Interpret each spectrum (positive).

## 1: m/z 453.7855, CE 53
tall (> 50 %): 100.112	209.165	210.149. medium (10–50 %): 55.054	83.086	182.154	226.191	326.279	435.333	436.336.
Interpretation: Small ions: 100.112 C6H14N+, 83.086 C6H11+, 55.054 C4H7+. The spectrum may be mixed. It comes off at 1687 s.

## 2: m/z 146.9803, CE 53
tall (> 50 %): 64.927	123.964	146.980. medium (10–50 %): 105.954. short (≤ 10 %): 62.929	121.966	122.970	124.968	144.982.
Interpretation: Reads as inorganic or metal-containing ion. It comes off at 1689 s.

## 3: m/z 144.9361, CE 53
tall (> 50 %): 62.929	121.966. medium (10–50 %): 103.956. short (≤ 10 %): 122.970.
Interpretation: Reads as inorganic or metal-containing ion. The spectrum may be mixed. It comes off at 1689 s.

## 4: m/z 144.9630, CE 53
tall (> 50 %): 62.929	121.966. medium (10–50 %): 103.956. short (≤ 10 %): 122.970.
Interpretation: Reads as inorganic or metal-containing ion. The spectrum may be mixed. It comes off at 1693 s.

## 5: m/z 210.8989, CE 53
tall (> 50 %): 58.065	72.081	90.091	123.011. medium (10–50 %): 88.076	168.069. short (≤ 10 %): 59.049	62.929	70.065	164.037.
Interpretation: No confident match or formula. It comes off at 1694 s.

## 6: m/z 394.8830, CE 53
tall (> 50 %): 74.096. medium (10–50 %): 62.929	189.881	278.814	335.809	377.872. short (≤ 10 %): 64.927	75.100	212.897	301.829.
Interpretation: Reads as inorganic or metal-containing ion. It comes off at 1694 s.

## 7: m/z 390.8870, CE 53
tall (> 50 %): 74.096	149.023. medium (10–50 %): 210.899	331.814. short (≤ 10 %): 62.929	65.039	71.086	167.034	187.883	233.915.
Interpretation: Precursor loses C3H9N to 331.814. Small ions: 74.096 C4H12N+, 71.086 C5H11+, 65.039 C5H5+. It comes off at 1694 s.

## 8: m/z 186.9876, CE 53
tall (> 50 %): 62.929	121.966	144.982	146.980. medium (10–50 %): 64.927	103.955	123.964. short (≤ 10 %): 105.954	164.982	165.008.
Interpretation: Reads as inorganic or metal-containing ion. It comes off at 1696 s.

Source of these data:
MS platform: Thermo Q Exactive Orbitrap
Study design: Ovarian cancer cell lines OVCAR-5 and CaOV3 and their carboplatin-resistant derivatives were compared by untargeted metabolomics to find features of chemoresistance. Media-only controls, extraction blanks and pooled QCs were also run.
This injection: run type: pooled QC; method: MS/MS positive mode; material: Cultured cells; chromatography: HILIC; SeQuant ZIC-pHILIC (150 x 4.2 mm, 5 um)
Project: Chemoresistant Cancer Cell Lines are Characterized by Migratory, Amino Acid Metabolism, Protein Catabolism and IFN1 Signalling Perturbations
